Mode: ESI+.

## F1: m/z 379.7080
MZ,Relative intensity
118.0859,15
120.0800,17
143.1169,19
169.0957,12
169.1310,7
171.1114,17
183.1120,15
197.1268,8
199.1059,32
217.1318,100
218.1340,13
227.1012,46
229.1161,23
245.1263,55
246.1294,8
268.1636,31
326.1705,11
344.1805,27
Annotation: Small ions: 120.0800 C8H10N+, 118.0859 C5H12NO2+. Commonly read as 120.0800 (phenylalanine immonium), though other structures fit. No formula scored well. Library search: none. RT 4.8 min.

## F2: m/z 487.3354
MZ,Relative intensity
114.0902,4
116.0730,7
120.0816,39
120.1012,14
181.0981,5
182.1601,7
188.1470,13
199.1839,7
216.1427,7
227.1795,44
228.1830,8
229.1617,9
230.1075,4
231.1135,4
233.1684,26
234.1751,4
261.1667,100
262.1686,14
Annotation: Small ions: 120.1012 C5H14NO2+, 120.0816 C8H10N+. Commonly read as 120.0816 (phenylalanine immonium), though other structures fit. No formula scored well. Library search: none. RT 5.9 min.

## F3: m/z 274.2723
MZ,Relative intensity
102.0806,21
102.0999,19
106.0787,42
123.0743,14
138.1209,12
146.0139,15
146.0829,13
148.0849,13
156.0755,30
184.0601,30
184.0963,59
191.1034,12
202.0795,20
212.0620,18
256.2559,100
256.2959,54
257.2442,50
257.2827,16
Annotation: Composition C16H36NO2+; not identified further. This scan alone may not settle the call. RT 6.2 min.

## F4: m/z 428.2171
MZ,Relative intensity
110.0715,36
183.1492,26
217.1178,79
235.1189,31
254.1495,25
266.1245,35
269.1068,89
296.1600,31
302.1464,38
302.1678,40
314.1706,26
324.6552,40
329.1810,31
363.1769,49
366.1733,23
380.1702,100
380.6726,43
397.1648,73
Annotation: No formula scored well. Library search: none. RT 3.7 min.

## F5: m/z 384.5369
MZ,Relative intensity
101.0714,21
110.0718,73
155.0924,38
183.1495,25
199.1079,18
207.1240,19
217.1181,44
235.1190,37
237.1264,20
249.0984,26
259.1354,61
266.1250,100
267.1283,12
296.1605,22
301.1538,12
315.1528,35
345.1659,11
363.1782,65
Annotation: Small ions: 155.0924 C6H11N4O+, 101.0714 C4H9N2O+. No formula scored well. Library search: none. RT 3.6 min.

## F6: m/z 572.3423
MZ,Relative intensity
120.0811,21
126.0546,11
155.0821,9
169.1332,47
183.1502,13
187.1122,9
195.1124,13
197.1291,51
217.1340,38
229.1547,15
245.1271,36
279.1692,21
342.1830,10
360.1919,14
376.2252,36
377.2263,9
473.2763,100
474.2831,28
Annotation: Assigned ions: 473.2763 C25H37N4O5+, 217.1340 C13H17N2O+, 197.1291 C10H17N2O2+, 169.1332 C9H17N2O+. Tentatively CC(C)CC(NC(=O)C(Cc1ccccc1)NC(=O)C1CCCN1C(=O)C1CCCN1C(=O)C(N)C(C)C)C(=O)O or a related isomer (C30H45N5O6, [M+H]+). Confidence 0.52. RT 5.0 min.
Ranked candidates for C30H45N5O6 [M+H]+: 0.30 CC(C)CC(NC(=O)C(Cc1ccccc1)NC(=O)C1CCCN1C(=O)C1CCCN1C(=O)C(N)C(C)C)C(=O)O; 0.03 CCC(C)C(NC(=O)C(Cc1ccccc1)NC(=O)C1CCCN1C(=O)C1CCCN1C(=O)C(N)C(C)C)C(=O)O (in silico); 0.67 something else

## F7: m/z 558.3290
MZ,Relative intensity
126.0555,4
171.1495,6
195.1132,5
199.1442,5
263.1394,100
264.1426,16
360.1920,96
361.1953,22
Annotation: Assigned ions: 360.1920 C19H26N3O4+, 263.1394 C14H19N2O3+, 199.1442 C10H19N2O2+, 195.1132 C10H15N2O2+, 171.1495 C9H19N2O+. [M+H]+ of C29H43N5O6; probably CC(C)C(N)C(=O)NC(C(=O)N1CCCC1C(=O)N1CCCC1C(=O)NC(Cc1ccccc1)C(=O)O)C(C)C or a near isomer. Confidence 0.78. RT 4.7 min.
Ranked candidates for C29H43N5O6 [M+H]+: 0.78 CC(C)C(N)C(=O)NC(C(=O)N1CCCC1C(=O)N1CCCC1C(=O)NC(Cc1ccccc1)C(=O)O)C(C)C; 0.22 something else

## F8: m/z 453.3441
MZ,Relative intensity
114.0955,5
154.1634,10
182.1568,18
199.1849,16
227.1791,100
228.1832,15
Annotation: Ion C24H45N4O4+, likely [2M+H]+ of C12H22N2O2; structure open. Another ion of the same compound would help confirm this. Confidence 0.84. RT 5.8 min.

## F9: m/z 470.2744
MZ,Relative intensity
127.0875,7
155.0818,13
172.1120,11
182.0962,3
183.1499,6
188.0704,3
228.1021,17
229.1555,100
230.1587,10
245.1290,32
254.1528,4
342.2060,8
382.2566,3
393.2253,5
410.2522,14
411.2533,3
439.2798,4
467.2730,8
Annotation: Neutral losses: C2H4O2 to 410.2522. Small ions: 172.1120 C12H14N+. No formula scored well. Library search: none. RT 4.6 min.

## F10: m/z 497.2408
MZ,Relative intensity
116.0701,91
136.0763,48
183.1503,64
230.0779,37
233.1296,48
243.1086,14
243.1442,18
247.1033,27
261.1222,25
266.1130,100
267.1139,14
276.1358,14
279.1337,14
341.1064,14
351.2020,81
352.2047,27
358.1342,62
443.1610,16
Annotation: Small ions: 136.0763 C8H10NO+, 116.0701 C5H10NO2+. Commonly read as 136.0763 (tyrosine immonium), though other structures fit. No formula scored well. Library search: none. RT 5.1 min.

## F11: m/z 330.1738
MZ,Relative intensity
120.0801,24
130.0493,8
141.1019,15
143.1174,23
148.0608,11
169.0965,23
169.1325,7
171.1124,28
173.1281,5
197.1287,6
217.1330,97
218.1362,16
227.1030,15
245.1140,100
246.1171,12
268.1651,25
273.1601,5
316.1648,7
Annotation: Small ions: 130.0493 C5H8NO3+, 120.0801 C8H10N+. Commonly read as 120.0801 (phenylalanine immonium), though other structures fit. No formula scored well. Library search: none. RT 4.4 min.

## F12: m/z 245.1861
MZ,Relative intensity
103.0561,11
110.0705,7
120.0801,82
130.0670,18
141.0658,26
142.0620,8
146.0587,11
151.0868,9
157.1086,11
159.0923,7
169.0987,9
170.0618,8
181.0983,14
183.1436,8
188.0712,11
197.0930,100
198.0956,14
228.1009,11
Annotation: No formula scored well. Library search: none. RT 4.1 min.

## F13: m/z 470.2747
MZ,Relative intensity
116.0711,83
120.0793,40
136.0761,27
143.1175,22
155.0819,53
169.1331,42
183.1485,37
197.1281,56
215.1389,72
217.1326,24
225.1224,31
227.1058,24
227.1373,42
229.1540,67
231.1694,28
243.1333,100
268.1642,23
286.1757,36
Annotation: Small ions: 136.0761 C8H10NO+, 116.0711 C5H10NO2+. Commonly read as 136.0761 (tyrosine immonium), though other structures fit. No formula scored well. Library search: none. RT 4.5 min.

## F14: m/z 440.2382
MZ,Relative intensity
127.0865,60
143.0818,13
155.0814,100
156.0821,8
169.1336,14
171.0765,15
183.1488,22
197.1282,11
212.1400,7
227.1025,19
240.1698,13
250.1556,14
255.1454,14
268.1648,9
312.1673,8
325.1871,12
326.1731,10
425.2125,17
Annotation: Small ions: 171.0765 C7H11N2O3+, 169.1336 C9H17N2O+, 143.0818 C6H11N2O2+. Ranked ion formulas (unconfirmed): C21H34N3O7+, score 0.20. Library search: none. RT 3.5 min.

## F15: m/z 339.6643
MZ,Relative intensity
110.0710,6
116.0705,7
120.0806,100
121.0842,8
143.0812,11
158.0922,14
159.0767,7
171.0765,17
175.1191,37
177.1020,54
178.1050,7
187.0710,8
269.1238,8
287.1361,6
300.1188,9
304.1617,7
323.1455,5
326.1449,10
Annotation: Small ions: 120.0806 C8H10N+, 116.0705 C5H10NO2+, 110.0710 C5H8N3+. Commonly read as 120.0806 (phenylalanine immonium), though other structures fit. No formula scored well. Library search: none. RT 3.5 min.

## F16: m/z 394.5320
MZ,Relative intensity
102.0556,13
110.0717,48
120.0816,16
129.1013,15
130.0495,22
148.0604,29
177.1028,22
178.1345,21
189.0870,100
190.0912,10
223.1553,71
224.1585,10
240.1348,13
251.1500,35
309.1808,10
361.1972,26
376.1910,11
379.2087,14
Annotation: Small ions: 130.0495 C5H8NO3+, 120.0816 C8H10N+, 102.0556 C4H8NO2+. Commonly read as 120.0816 (phenylalanine immonium), though other structures fit. No formula scored well. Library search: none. RT 3.5 min.

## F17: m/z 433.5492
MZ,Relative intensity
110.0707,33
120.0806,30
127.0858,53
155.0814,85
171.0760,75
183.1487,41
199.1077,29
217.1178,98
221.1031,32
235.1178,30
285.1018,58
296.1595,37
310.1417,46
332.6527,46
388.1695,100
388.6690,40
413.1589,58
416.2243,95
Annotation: Small ions: 171.0760 C7H11N2O3+, 120.0806 C8H10N+, 110.0707 C5H8N3+. Commonly read as 120.0806 (phenylalanine immonium), 110.0707 (histidine immonium), though other structures fit. No formula scored well. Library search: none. RT 3.7 min.

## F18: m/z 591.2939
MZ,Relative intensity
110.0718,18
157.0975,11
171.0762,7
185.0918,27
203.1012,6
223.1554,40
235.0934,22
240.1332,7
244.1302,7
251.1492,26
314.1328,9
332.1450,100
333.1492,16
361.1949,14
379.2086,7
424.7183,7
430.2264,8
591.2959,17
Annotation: Small ions: 171.0762 C7H11N2O3+, 157.0975 C7H13N2O2+. No formula scored well. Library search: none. RT 3.5 min.

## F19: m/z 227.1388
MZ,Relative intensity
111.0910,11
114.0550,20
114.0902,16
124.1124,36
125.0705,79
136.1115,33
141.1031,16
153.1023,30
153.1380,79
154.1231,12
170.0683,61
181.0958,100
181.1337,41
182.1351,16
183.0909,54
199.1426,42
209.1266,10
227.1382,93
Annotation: Neutral losses: CH2O2 to 181.1337, C2H2O3 to 153.1380. Fragment formulas: 181.1337 C10H17N2O+, 153.1380 C9H17N2+, 125.0705 C6H9N2O+, 124.1124 C8H14N+. Ion C11H19N2O3+, likely [M+H]+ of C11H18N2O3; structure open. Likely class: Carboxylic acids and derivatives. Confidence 0.98. RT 4.4 min.

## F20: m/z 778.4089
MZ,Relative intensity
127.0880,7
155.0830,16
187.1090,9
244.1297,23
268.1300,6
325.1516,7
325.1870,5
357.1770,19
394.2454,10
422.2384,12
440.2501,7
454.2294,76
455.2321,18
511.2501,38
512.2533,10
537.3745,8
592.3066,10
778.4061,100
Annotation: Ion C35H56N9O11+, likely [M+H]+ of C35H55N9O11; structure open. Confidence 0.71. RT 4.0 min.
Ranked candidates for C35H55N9O11 [M+H]+: 0.11 CC(C)CC(NC(=O)C1CCCN1C(=O)CN)C(=O)NCC(=O)N1CCCC1C(=O)N1CC(O)CC1C(=O)NCC(=O)N1CCCC1C(=O)NC(C)C(=O)O (in silico); 0.89 something else

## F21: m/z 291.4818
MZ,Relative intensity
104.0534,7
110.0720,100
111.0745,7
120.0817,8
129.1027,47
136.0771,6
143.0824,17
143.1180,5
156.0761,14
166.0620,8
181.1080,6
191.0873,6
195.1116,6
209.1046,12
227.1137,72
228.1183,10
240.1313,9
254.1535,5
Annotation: No formula scored well. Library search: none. RT 3.4 min.

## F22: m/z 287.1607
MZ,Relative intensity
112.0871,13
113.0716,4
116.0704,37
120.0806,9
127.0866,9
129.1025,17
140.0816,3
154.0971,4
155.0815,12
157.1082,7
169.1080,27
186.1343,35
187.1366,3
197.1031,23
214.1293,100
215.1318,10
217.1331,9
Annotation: Small ions: 155.0815 C7H11N2O2+, 129.1025 C6H13N2O+, 116.0704 C5H10NO2+. No formula scored well. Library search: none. RT 4.0 min.

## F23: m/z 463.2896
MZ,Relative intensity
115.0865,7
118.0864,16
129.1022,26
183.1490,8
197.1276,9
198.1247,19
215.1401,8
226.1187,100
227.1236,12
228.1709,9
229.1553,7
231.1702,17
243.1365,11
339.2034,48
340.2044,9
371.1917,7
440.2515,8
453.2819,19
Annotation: Small ions: 118.0864 C5H12NO2+, 115.0865 C5H11N2O+. No formula scored well. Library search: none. RT 4.5 min.

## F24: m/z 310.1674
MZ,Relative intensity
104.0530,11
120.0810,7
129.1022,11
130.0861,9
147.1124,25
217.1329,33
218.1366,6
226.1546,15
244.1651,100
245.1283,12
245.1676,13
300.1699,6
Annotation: Small ions: 120.0810 C8H10N+. No formula scored well. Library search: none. RT 4.0 min.

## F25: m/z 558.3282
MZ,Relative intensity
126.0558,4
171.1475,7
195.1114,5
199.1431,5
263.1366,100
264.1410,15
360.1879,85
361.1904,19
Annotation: Main product ions: 360.1879 C14H26N5O6+, 126.0558 C6H8NO2+. [M+H]+ of C29H43N5O6; probably CC(C)C(N)C(=O)NC(C(=O)N1CCCC1C(=O)N1CCCC1C(=O)NC(Cc1ccccc1)C(=O)O)C(C)C or a near isomer. Likely class: Polypeptides. Confidence 0.78. RT 4.7 min.
Ranked candidates for C29H43N5O6 [M+H]+: 0.78 CC(C)C(N)C(=O)NC(C(=O)N1CCCC1C(=O)N1CCCC1C(=O)NC(Cc1ccccc1)C(=O)O)C(C)C; 0.22 something else

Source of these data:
Species: Staphylococcus aureus
Instrument: maXis
Study design: Monocultures and cocultures of the skin bacteria Cutibacterium acnes and Staphylococcus aureus were grown anaerobically in BHI medium with XAD16 resin. The study asks how coculture changes the secreted metabolite profile compared with monocultures and medium controls.
Method: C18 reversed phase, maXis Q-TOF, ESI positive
Setting: anaerobic
Strain: JE2
Medium: BHI with XAD16
Treatment: monoculture
Material: culture XAD16 extract
Extract: methanol-water (4:1)
Title: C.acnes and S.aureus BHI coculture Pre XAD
